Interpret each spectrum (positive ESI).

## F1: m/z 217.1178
20-100%: m/z 76.0755 [C3H10NO+],116.0703 [C5H10NO2+],116.1067 [C6H14NO+]
5-20%: m/z 70.0650 [C4H8N+],72.0806 [C4H10N+],74.0599 [C3H8NO+],85.0645 [C5H9O+],117.1100,140.0773,151.0723,152.0771,217.1184 [precursor]
0-5%: m/z 123.1164,139.0725
Ion C9H17N2O4+, likely [M+H]+ of C9H16N2O4; structure open. Estimated probability 0.90. Elutes at 22 s.

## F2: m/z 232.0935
20-100%: m/z 72.0806 [C4H10N+],86.0962 [C5H12N+],151.0723 [C7H12NaO2+ (C4H3NO lost)],232.0936 [precursor]
5-20%: m/z 74.0599 [C3H8NO+],85.0281 [C4H5O2+],87.0995,163.0727 [C8H12NaO2+ (C3H3NO lost)],177.0905 [C11H13O2+ (H2NNaO lost)],181.0831,191.0694 [C11H11O3+ (H4NNa lost)],205.0853,208.9579
0-5%: m/z 190.0624
Ion C11H15NNaO3+, likely [M+Na]+ of C11H15NO3; structure open. Another ion of the same compound would help confirm this. Estimated probability 0.80. Elutes at 43 s.

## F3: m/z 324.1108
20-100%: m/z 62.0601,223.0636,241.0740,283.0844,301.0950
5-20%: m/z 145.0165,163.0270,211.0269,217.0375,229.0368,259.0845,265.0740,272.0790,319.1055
Likely metal adduct ion. Estimated probability 0.52. Elutes at 125 s.

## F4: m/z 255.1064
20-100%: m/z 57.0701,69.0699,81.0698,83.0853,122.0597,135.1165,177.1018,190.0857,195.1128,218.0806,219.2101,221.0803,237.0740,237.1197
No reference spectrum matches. No formula scored well. Low-mass fragments fit 135.1165 C10H15+, 122.0597 C7H8NO+, 83.0853 C6H11+, 81.0698 C6H9+, 69.0699 C5H9+, 57.0701 C4H9+. Elutes at 126 s.

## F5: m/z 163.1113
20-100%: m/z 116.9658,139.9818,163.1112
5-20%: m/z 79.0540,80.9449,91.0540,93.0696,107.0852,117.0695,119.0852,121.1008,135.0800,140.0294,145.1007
Best ion formula, uncertain: C11H15O+. Elutes at 127 s.

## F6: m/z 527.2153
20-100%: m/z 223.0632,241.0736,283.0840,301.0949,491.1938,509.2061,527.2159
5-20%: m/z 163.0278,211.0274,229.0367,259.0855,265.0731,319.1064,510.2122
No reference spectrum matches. Tentative formulas, best first: C23H35N4O8S+, score 0.42. Precursor loses H2O to 509.2061, 2 H2O to 491.1938. Elutes at 127 s.

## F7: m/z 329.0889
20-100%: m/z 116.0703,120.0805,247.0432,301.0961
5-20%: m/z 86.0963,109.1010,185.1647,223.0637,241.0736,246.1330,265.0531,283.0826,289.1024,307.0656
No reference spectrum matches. Tentative formulas, best first: C13H18N2O6P+, score 0.20. Precursor loses CH2O2 to 283.0826. Low-mass fragments fit 120.0805 C8H10N+, 116.0703 C5H10NO2+, 109.1010 C8H13+, 86.0963 C5H12N+. Often a marker: 120.0805 (phenylalanine immonium), 86.0963 (leucine or isoleucine immonium); isomers are possible. Elutes at 137 s.

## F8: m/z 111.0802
20-100%: m/z 93.0697 [C7H9+ (H2O lost)],111.0802 [precursor]
5-20%: m/z 55.0544 [C4H7+ (C3H4O lost)],68.0494,83.0489 [C5H7O+ (C2H4 lost)],83.0854 [C6H11+ (CO lost)],87.0039,91.0540
0-5%: m/z 55.0181 [C3H3O+ (C4H8 lost)],67.0542 [C5H7+ (C2H4O lost)],69.0334 [C4H5O+ (C3H6 lost)],69.0698 [C5H9+ (C2H2O lost)],88.0039,94.0286
Ion C7H11O+, likely [M+H]+ of C7H10O; structure open. Estimated probability 0.82. Elutes at 143 s.

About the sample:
Organism or sample type: Alternaria
MS platform: Q Exactive
Extract: ethyl acetate
Material: fungal culture extract
Time: 3 weeks
Method: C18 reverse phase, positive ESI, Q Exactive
Project: Chemical and Genetic Fungal Diversity
Keywords: LCMS, ALTERNARIA
Accession: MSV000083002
